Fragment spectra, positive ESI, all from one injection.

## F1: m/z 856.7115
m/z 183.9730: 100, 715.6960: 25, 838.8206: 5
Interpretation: Ion formula probably C50H99NO7P+. Some main peaks are unassigned, so the spectrum may be mixed. Eluted at 3969 s.

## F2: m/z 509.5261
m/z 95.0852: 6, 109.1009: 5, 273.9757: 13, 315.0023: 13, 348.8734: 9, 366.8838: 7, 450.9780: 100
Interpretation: Ion formula probably C34H69O2+. This scan alone may not settle the call. Some main peaks are unassigned, so the spectrum may be mixed. Eluted at 4142 s.

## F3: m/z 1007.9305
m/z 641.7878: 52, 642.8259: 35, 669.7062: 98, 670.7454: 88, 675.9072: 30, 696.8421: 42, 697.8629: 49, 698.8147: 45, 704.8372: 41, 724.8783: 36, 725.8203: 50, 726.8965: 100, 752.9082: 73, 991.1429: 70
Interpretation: Ion formula probably C65H124NaO5+. Another ion of the same compound would help confirm this. Eluted at 4514 s.

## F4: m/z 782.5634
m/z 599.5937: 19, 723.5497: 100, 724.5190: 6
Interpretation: Ion formula probably C42H82NNaO8P+. Eluted at 4542 s.

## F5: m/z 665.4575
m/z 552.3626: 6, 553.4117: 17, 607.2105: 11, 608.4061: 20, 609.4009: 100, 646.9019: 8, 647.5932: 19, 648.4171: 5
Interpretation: Ion formula probably C42H64O4P+. The selected precursor is its M+2 isotope peak. Eluted at 4868 s.

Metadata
Species: Homo sapiens
MS platform: LTQ Orbitrap Velos
Material: Calu-3 2B4 cells
Treatment: MERS-CoV delta16 mutant infection
Time: 12 hours
Method: lipidomics, positive mode
Study: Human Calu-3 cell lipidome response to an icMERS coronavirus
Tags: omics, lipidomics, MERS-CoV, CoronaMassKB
